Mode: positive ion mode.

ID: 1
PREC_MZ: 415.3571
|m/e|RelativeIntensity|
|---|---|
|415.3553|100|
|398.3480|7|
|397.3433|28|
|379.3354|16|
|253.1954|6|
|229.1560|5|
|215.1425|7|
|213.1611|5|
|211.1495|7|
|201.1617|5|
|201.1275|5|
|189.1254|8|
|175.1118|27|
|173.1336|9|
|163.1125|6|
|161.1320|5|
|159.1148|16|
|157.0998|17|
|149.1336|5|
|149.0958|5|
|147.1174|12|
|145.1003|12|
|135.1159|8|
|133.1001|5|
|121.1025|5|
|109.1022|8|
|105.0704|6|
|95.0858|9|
The ion is C28H47O2+. A better scan would help confirm this. RT 8.4 min.

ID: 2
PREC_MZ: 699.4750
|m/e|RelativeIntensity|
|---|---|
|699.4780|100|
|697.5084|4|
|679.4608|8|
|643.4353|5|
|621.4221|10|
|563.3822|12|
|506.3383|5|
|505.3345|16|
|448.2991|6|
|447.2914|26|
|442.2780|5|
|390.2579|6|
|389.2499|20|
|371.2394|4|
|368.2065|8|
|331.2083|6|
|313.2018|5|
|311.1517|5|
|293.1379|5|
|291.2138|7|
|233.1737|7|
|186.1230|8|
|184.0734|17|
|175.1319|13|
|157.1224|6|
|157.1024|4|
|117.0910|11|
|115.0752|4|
Low-mass fragments fit 157.1224 C9H17O2+, 117.0910 C6H13O2+, 115.0752 C6H11O2+. Formula: undetermined. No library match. RT 8.2 min.

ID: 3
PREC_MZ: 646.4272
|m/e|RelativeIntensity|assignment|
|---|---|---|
|646.4260|100|C35H61NNaO8+ (precursor)|
|644.4136|5||
|588.4108|2||
|587.4064|10||
|586.4046|25|C33H57NNaO6+ (loss of C2H4O2)|
|584.3888|4|C33H55NNaO6+ (loss of C2H6O2)|
|535.3077|3||
|534.3045|9|C27H45NNaO8+|
|526.3850|11|C31H53NNaO4+|
|474.2832|19|C25H41NNaO6+|
|472.2697|3||
|414.2590|8||
|362.1559|4|C17H25NNaO6+|
|305.1654|3||
|299.1691|4|C12H27O8+|
|298.1633|7||
|281.1550|6||
|280.1535|32|C15H22NO4+|
|262.1438|9|C15H20NO3+|
|253.1437|3|C14H21O4+|
|245.1375|3||
|244.1328|10|C15H18NO2+|
|235.1359|5|C17H17N+•|
|234.1473|18|C12H21NNaO2+|
|218.1535|4|C14H20NO+|
|217.1363|2||
|216.1373|14|C14H18NO+|
|189.1315|2||
Likely formula C35H61NO8 ([M+Na]+, ion C35H61NNaO8+). Confidence 0.73. RT 8.3 min.

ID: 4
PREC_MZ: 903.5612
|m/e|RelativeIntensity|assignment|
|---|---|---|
|903.5624|64|C55H75N4O7+ (precursor)|
|886.5540|6||
|885.5519|20|C55H73N4O6+ (loss of H2O)|
|845.5153|5||
|844.5079|8||
|627.2740|7||
|626.2710|39|C35H38N4O7+•|
|625.2640|100|C35H37N4O7+|
|624.2634|12||
|608.2606|9||
|607.2556|20|C35H35N4O6+|
|606.2411|5||
|582.2829|6|C36H40NO6+|
|581.2744|13|C34H37N4O5+|
|567.2521|5||
|566.2417|15|C34H34N2O6+•|
|565.2441|33|C33H33N4O5+|
|539.2574|16||
|538.2556|44||
|537.2491|26|C32H33N4O4+|
|521.2485|9||
|504.2478|4||
|503.2453|13||
|479.3533|5|C32H47O3+|
|467.3474|7|C26H47N2O5+|
|439.3552|6||
|418.2210|7|C23H32NO6+|
|358.2039|6||
Best ion formula, uncertain: C55H75N4O7+. A better scan would help confirm this. Confidence 0.81. RT 8.3 min.

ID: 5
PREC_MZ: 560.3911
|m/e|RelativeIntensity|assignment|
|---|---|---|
|560.3905|100|C31H55NNaO6+ (precursor)|
|558.3710|7||
|502.3745|3||
|501.3740|13||
|500.3695|35|C29H51NNaO4+ (loss of C2H4O2)|
|499.3603|2||
|498.3565|5||
|449.2701|5||
|448.2656|21|C23H39NNaO6+|
|446.2457|2||
|389.2483|7||
|388.2454|29|C21H35NNaO4+|
|386.2259|5||
|336.1425|2|C15H23NNaO6+|
|305.1716|14|C16H26NaO4+|
|303.1560|6|C16H24NaO4+|
|276.1196|4|C13H19NNaO4+|
|255.1413|6||
|254.1377|32|C13H20NO4+|
|252.1232|7|C13H18NO4+|
|237.1268|3|C17H17O+|
|236.1271|18|C13H18NO3+|
|234.1116|4|C13H16NO3+|
|218.1173|5|C13H16NO2+|
|208.1332|11|C12H18NO2+|
|190.1226|10|C12H16NO+|
|180.1366|2|C9H19NNaO+|
|163.1116|6|C11H15O+|
Likely formula C31H55NO6 ([M+Na]+, ion C31H55NNaO6+). Confidence 0.84. RT 8.3 min.

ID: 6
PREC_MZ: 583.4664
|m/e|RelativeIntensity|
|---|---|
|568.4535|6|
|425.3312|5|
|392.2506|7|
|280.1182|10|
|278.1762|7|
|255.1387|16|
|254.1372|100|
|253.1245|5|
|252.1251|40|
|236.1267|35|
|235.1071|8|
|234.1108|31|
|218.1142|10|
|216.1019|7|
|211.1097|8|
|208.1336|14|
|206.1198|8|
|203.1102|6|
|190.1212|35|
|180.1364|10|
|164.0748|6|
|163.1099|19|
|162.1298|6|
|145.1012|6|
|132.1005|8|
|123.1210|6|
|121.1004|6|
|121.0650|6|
Low-mass fragments fit 145.1012 C11H13+, 121.1004 C9H13+, 121.0650 C8H9O+. Formula: undetermined. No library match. RT 8.3 min.

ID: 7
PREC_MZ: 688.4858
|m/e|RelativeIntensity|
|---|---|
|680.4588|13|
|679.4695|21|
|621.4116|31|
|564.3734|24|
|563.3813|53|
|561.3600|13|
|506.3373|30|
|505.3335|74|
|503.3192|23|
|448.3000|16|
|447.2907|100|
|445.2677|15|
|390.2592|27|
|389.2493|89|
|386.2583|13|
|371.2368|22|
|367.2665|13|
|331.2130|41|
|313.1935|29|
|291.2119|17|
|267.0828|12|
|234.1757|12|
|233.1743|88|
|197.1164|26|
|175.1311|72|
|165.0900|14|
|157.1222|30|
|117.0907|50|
Best ion formula, uncertain: C37H71NO8P+. This ion alone may not settle the call. RT 8.2 min.

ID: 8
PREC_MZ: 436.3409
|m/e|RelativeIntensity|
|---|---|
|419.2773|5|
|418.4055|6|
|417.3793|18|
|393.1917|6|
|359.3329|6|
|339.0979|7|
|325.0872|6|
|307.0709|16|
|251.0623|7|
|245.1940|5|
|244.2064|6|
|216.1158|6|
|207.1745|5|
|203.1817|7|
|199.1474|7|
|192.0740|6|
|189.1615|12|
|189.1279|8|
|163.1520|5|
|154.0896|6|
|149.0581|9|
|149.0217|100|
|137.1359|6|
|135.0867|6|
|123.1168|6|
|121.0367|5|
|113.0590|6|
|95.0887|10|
Best ion formula, uncertain: C26H46NO4+. Much of the strong signal is not assigned to this ion. RT 8.5 min.

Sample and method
Organism: Atta texana
Instrument: maXis
Study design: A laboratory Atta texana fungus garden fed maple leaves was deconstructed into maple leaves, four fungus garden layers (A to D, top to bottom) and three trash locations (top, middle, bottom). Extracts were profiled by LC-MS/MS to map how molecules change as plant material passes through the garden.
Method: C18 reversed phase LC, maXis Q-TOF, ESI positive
Extract: dichloromethane-methanol (2:1)
Material: fungus garden
Setting: fungus garden layer D
Data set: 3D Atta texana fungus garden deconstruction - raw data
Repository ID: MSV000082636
